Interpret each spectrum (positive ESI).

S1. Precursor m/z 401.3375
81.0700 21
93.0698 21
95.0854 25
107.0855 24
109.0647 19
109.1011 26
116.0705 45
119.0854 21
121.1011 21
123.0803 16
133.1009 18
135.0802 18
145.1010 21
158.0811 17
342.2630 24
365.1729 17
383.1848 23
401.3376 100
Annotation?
Precursor loses C3H9N to 342.2630. Tentative composition C22H45N2O4+. The call may need more than this one scan. Confidence 0.66. tR 521 s.

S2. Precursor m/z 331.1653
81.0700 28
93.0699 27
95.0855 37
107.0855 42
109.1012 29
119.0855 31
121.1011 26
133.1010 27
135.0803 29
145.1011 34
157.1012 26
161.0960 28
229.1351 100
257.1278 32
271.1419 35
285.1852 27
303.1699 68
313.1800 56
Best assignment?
Precursor loses CO to 303.1699. Likely formula C18H22N2O4 ([M+H]+, ion C18H23N2O4+). Confidence 0.72. tR 525 s.
Structure candidates for C18H22N2O4 [M+H]+, most likely first: 22% CCC1=C(C)C(=O)NC1=Cc1[nH]c(C=O)c(CCC(=O)OC)c1C | 11% CCC1=C(C)C(=Cc2[nH]c(C=O)c(CCC(=O)OC)c2C)NC1=O | 67% none of these

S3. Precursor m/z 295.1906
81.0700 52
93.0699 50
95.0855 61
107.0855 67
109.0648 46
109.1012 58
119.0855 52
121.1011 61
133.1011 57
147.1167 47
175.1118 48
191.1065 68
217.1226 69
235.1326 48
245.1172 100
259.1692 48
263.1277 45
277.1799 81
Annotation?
Precursor loses H2O to 277.1799, 2 H2O to 259.1692. Likely formula C17H26O4 ([M+H]+, ion C17H27O4+). Confidence 0.84. tR 527 s.

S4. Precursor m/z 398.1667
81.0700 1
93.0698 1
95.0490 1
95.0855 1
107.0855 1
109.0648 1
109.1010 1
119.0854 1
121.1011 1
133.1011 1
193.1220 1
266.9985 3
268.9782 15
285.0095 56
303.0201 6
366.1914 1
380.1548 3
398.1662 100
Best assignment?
Reads as siloxane background ion. Confidence 0.95. tR 529 s.

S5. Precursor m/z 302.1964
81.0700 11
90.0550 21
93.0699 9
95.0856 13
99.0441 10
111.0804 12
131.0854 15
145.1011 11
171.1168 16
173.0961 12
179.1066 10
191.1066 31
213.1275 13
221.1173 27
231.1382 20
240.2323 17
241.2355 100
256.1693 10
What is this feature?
Likely formula C15H27NO5 ([M+H]+, ion C15H28NO5+). Likely class: Carboxylic acids and derivatives. This scan alone may not settle the call. Confidence 0.79. tR 530 s.

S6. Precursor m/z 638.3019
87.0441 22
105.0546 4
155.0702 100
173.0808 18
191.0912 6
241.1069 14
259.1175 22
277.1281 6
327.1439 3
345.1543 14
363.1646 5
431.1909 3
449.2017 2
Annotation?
[M+NH4]+ of C28H44O15, probably CC(O)CC(=O)OC(C)CC(=O)OC(C)CC(=O)OC(C)CC(=O)OC(C)CC(=O)OC(C)CC(=O)OC(C)CC(=O)O. Likely class: Carboxylic acids and derivatives. Confidence 0.75. tR 531 s.
Structure candidates for C28H44O15 [M+NH4]+, most likely first: 75% CC(O)CC(=O)OC(C)CC(=O)OC(C)CC(=O)OC(C)CC(=O)OC(C)CC(=O)OC(C)CC(=O)OC(C)CC(=O)O | 25% none of these

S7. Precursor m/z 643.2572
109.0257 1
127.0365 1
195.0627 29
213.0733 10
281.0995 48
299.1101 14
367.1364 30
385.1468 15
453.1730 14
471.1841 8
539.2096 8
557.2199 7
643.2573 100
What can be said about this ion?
[M+Na]+ of C28H44O15, probably CC(O)CC(=O)OC(C)CC(=O)OC(C)CC(=O)OC(C)CC(=O)OC(C)CC(=O)OC(C)CC(=O)OC(C)CC(=O)O. Likely class: Carboxylic acids and derivatives. Confidence 0.80. tR 531 s.
Structure candidates for C28H44O15 [M+Na]+, most likely first: 80% CC(O)CC(=O)OC(C)CC(=O)OC(C)CC(=O)OC(C)CC(=O)OC(C)CC(=O)OC(C)CC(=O)OC(C)CC(=O)O | 20% none of these

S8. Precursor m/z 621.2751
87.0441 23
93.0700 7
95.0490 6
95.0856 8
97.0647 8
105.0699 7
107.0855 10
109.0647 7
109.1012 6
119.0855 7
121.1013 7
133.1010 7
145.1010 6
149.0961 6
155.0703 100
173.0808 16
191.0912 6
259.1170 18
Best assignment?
Likely formula C28H44O15 ([M+H]+, ion C28H45O15+). Likely class: Carboxylic acids and derivatives. Another ion of the same compound would help confirm this. Confidence 0.89. tR 532 s.

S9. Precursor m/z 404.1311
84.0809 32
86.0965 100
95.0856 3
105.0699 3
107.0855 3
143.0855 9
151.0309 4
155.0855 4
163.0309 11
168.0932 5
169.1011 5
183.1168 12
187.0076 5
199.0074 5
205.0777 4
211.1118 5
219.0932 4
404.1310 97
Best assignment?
By mass alone: 143.0855 C11H11+, 86.0965 C5H12N+, 84.0809 C5H10N+. Often a marker: 86.0965 (leucine or isoleucine immonium), 84.0809 (lysine or pipecolate immonium); isomers are possible. Formula: undetermined. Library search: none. tR 536 s.

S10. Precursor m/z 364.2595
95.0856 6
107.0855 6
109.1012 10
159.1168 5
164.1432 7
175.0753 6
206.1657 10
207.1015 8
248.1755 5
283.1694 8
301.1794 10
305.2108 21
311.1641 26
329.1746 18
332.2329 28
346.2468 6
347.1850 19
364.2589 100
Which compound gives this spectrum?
Precursor loses CH4O to 332.2329. Likely formula C20H33N3O3 ([M+H]+, ion C20H34N3O3+). Confidence 0.77. tR 538 s.

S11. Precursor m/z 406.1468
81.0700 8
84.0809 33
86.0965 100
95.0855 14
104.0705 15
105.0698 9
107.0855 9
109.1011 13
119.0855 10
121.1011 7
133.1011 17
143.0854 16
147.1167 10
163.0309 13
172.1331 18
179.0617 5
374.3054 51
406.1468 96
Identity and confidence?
By mass alone: 172.1331 C9H18NO2+, 86.0965 C5H12N+, 84.0809 C5H10N+. Often a marker: 86.0965 (leucine or isoleucine immonium), 84.0809 (lysine or pipecolate immonium); isomers are possible. Formula: undetermined. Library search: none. tR 539 s.

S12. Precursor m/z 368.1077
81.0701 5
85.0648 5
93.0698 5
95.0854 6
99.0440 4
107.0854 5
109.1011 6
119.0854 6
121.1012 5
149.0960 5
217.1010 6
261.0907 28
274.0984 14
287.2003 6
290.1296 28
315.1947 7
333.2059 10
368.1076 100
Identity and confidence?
[M+H]+ of C16H18FN3O4S; a weak lead is CC(C)c1nc(N(C)S(C)(=O)=O)nc(-c2ccc(F)cc2)c1C(=O)O or something close to it. Confidence 0.50. tR 542 s.
Structure candidates for C16H18FN3O4S [M+H]+, most likely first: 28% CC(C)c1nc(N(C)S(C)(=O)=O)nc(-c2ccc(F)cc2)c1C(=O)O | 72% none of these

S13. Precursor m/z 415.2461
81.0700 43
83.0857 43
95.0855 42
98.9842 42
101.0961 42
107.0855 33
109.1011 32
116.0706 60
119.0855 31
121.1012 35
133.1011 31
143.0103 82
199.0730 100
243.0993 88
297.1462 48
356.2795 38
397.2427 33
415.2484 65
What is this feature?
[M+H]+ of C18H39O8P; best candidate, uncertain: bis(2-butoxyethyl) 2-(3-hydroxybutoxy)ethyl phosphate, CCCCOCCOP(=O)(OCCOCCCC)OCCOCCC(C)O. Likely class: Organic phosphoric acids and derivatives. Confidence 0.53. tR 546 s.
Structure candidates for C18H39O8P [M+H]+, most likely first: 53% bis(2-butoxyethyl) 2-(3-hydroxybutoxy)ethyl phosphate, CCCCOCCOP(=O)(OCCOCCCC)OCCOCCC(C)O | 10% bis(2-butoxyethyl) 2-(4-hydroxybutoxy)ethyl phosphate, CCCCOCCOP(=O)(OCCOCCCC)OCCOCCCCO | 5% bis(2-butoxyethyl) 2-(1-hydroxybutoxy)ethyl phosphate, CCCCOCCOP(=O)(OCCOCCCC)OCCOC(O)CCC | 4% bis(2-butoxyethyl) 2-(2-hydroxybutoxy)ethyl phosphate, CCCCOCCOP(=O)(OCCOCCCC)OCCOCC(O)CC (in silico) | 28% none of these

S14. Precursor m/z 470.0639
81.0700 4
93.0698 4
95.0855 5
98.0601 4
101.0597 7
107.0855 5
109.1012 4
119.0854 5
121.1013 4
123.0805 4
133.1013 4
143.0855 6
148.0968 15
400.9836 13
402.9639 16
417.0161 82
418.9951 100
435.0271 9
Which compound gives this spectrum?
By mass alone: 148.0968 C6H14NO3+, 143.0855 C11H11+, 101.0597 C5H9O2+. Formula: undetermined. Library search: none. tR 547 s.

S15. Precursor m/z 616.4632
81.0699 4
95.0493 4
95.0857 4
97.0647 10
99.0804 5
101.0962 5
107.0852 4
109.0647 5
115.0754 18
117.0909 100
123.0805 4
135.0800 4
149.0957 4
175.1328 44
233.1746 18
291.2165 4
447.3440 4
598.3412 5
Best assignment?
[M+NH4]+ of C30H62O11; best candidate, uncertain: PPG (10), CC(O)COC(C)COC(C)COC(C)COC(C)COC(C)COC(C)COC(C)COC(C)COC(C)CO. Confidence 0.67. tR 550 s.
Structure candidates for C30H62O11 [M+NH4]+, most likely first: 67% PPG (10), CC(O)COC(C)COC(C)COC(C)COC(C)COC(C)COC(C)COC(C)COC(C)COC(C)CO | 7% CC(O)COC(C)COC(C)COC(C)COC(C)COCC(C)OCC(C)OCC(C)OCC(C)OCC(C)O | 26% none of these

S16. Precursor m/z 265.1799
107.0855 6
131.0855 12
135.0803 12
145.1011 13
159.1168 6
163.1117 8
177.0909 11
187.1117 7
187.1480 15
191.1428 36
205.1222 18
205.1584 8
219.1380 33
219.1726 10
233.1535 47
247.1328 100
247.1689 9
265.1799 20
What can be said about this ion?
Precursor loses CH4O to 233.1535, C2H6O to 219.1380. The ion is C16H25O3+. Confidence 1.00. tR 552 s.

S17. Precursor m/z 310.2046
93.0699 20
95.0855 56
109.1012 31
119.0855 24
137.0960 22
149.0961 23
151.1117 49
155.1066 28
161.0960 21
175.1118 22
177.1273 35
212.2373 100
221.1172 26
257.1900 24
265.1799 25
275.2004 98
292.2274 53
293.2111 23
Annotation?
By mass alone: 119.0855 C9H11+, 109.1012 C8H13+, 95.0855 C7H11+. Formula: undetermined. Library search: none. tR 552 s.

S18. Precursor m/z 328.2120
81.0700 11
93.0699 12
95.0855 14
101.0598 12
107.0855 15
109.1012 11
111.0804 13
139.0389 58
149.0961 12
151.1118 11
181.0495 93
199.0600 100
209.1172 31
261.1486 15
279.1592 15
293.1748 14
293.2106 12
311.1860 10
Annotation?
Precursor loses NH3 to 311.1860, H2O + NH3 to 293.1748. The ion is C17H30NO5+. This scan alone may not settle the call. Confidence 0.97. tR 554 s.

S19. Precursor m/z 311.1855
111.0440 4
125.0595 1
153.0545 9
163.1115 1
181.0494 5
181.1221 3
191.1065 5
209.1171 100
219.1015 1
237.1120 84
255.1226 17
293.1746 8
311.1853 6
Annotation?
Precursor loses C4H8 to 255.1226. Likely formula C17H26O5 ([M+H]+, ion C17H27O5+). Confidence 0.83. tR 557 s.

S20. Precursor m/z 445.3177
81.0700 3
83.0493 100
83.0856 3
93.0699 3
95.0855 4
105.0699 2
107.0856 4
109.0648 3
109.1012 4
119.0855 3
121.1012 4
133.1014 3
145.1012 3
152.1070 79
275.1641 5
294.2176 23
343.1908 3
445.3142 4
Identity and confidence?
Tentative composition C25H41N4O3+. Confidence 0.66. tR 559 s.

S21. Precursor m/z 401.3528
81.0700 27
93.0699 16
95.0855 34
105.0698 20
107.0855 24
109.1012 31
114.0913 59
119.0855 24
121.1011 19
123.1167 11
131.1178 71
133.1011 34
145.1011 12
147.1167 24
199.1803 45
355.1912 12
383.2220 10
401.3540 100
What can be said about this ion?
Tentative composition C26H45N2O+. Another ion of the same compound would help confirm this. Confidence 0.79. tR 564 s.

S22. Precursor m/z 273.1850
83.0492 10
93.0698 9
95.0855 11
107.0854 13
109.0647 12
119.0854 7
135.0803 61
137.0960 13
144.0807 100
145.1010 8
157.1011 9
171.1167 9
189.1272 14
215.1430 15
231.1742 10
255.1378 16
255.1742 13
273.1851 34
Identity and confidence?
Precursor loses H2O to 255.1742, C2H2O to 231.1742. The ion is C18H25O2+. Confidence 0.97. tR 566 s.

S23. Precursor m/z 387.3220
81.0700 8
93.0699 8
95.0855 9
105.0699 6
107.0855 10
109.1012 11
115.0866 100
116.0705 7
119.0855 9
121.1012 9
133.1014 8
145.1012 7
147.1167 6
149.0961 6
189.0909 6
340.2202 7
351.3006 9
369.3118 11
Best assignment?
Precursor loses H2O to 369.3118. [M+H]+ of C21H42N2O4; a weak lead is 3-hydroxyhexadecanoyl ornithine, CCCCCCCCCCCCCC(O)CC(=O)NC(CCCN)C(=O)O or something close to it. Confidence 0.57. tR 569 s.

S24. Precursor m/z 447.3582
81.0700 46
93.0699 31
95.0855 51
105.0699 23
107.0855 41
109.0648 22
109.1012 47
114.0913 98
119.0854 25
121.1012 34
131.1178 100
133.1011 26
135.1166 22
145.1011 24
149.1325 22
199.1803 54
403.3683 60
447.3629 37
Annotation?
Precursor loses CO2 to 403.3683. Likely formula C27H46N2O3 ([M+H]+, ion C27H47N2O3+). Confidence 0.74. tR 572 s.

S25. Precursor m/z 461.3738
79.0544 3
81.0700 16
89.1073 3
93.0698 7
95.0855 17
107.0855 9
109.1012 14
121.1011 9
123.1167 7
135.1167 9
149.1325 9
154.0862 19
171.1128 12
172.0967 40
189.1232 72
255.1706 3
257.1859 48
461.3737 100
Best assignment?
Likely formula C28H48N2O3 ([M+H]+, ion C28H49N2O3+). Confidence 0.77. tR 573 s.

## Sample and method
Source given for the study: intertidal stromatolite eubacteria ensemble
Mass spectrometer: Q Exactive
Sample metadata: method: C18 reverse phase, positive ESI, Q Exactive; material: pool water (dissolved organic matter); setting: stromatolite barrage pool; site: S7; extract: methanol (100%)
Project: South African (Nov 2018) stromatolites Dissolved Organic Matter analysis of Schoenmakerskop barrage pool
